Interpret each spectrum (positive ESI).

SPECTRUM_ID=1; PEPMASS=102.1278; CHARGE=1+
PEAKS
41.0387   99 <C3H5+>
42.0338   101
46.0298   100
46.0657   387 <C2H8N+>
55.9565   123
56.0501   119
56.9333   31
57.0699   66 <C4H9+>
57.9418   35
58.0652   999 <C3H8N+>
59.0748   42
60.0719   128
60.9471   30
71.9543   34
72.0804   39
72.9374   65
73.9376   259
74.0600   42
74.0969   561 <C4H12N+>
84.9374   135
102.1276   430 <precursor>
Annotation: [M+H]+ of C6H15N, probably Triethylamine, CCN(CC)CC. Likely class: Organonitrogen compounds.
Structure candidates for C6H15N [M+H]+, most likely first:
Triethylamine, CCN(CC)CC, p=77%
other, p=23%

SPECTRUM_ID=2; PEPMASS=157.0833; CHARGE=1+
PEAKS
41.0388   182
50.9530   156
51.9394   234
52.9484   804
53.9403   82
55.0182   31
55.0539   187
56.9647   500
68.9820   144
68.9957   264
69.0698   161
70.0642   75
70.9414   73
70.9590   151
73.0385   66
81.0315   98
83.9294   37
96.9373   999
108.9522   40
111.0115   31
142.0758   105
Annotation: No formula scored well. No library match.

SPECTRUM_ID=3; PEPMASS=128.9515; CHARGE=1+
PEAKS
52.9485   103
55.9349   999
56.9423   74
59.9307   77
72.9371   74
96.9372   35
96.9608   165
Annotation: Reads as inorganic or metal-containing ion.

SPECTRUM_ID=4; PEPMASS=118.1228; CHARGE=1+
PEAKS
44.0501   390 <C2H6N+>
45.0342   240 <C2H5O+>
46.0664   43
58.0656   947 <C3H8N+>
59.0732   999
72.0812   309 <C4H10N+>
72.9364   73
74.0965   131 <C4H12N+>
76.9324   60
100.1125   234 <C6H14N+>
118.1228   119 <precursor>
Annotation: [M+H]+ of C6H15NO, probably N,N-Diethylethanolamine, CCN(CC)CCO. Likely class: Organonitrogen compounds.
Structure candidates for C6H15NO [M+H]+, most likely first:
N,N-Diethylethanolamine, CCN(CC)CCO, p=80%
other, p=20%

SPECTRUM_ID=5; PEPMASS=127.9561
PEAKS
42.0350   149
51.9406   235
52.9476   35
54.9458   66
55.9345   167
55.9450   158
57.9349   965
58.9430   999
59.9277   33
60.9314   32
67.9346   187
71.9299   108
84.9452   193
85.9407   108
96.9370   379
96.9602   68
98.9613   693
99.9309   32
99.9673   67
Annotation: Reads as inorganic or metal-containing ion.

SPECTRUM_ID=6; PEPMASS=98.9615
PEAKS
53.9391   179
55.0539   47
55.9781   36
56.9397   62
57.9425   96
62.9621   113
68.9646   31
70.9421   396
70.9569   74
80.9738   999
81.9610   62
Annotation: Reads as inorganic or metal-containing ion.

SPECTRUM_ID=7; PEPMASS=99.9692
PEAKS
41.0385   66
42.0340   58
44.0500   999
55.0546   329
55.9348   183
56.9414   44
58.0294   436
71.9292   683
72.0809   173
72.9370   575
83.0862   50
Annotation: No formula scored well. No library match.

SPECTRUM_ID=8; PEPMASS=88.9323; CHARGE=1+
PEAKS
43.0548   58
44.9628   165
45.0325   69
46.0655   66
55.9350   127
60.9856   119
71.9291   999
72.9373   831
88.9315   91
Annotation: Reads as inorganic or metal-containing ion.

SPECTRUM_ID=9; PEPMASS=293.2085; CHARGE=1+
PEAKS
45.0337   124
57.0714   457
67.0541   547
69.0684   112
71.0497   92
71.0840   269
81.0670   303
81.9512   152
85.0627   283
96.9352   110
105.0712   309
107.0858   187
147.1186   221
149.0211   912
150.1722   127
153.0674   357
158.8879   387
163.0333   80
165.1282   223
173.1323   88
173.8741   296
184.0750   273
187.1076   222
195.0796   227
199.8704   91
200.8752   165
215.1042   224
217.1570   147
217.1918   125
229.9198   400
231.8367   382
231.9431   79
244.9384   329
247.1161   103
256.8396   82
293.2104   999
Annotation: Fragments with one fitting formula: 71.0497 C4H7O+, 67.0541 C5H7+, 45.0337 C2H5O+. No formula scored well. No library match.

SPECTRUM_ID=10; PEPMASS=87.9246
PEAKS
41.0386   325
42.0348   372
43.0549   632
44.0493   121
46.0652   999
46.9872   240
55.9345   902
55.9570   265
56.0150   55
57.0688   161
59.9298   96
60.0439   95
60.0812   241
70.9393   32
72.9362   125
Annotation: No formula scored well. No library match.

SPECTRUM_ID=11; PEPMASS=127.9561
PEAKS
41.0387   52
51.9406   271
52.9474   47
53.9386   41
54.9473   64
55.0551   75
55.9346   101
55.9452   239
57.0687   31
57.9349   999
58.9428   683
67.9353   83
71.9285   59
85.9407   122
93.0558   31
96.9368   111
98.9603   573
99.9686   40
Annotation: Reads as inorganic or metal-containing ion.

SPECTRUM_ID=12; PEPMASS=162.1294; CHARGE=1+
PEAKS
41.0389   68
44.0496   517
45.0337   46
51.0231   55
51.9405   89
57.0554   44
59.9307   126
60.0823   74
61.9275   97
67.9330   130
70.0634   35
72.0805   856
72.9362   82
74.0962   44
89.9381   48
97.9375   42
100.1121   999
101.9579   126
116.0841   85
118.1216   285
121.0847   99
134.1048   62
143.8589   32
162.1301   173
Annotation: Fragments with one fitting formula: 100.1121 C6H14N+, 72.0805 C4H10N+, 51.0231 C4H3+, 44.0496 C2H6N+, 41.0389 C3H5+. No formula scored well. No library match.

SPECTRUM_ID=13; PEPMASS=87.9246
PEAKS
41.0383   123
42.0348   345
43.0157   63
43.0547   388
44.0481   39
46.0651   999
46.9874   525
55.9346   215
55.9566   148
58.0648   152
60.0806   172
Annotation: No formula scored well. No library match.

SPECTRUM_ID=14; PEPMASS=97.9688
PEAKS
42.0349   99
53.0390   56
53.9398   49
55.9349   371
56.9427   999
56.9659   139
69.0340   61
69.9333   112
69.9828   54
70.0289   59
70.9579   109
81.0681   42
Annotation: Reads as inorganic or metal-containing ion.

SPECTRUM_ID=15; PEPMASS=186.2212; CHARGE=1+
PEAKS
41.0386   94 <C3H5+>
51.9410   55
57.0701   435 <C4H9+>
70.9780   14
74.0971   250 <C4H12N+>
75.1001   36
97.9520   31
100.9342   19
114.0386   25
119.0744   14
127.9571   17
128.1398   14
130.1587   385 <C8H20N+>
131.0297   15
135.9083   16
137.9837   16
186.2208   999 <precursor>
Annotation: Best ion formula, uncertain: C12H28N+. This spectrum alone may not be enough to confirm it.

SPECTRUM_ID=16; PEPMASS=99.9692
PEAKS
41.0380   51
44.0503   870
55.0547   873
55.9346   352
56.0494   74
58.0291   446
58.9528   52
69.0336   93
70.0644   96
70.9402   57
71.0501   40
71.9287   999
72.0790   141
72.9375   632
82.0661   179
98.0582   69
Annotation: No formula scored well. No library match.

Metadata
Species: Homo sapiens
Instrument: 6545 Q-TOF LC/MS
Study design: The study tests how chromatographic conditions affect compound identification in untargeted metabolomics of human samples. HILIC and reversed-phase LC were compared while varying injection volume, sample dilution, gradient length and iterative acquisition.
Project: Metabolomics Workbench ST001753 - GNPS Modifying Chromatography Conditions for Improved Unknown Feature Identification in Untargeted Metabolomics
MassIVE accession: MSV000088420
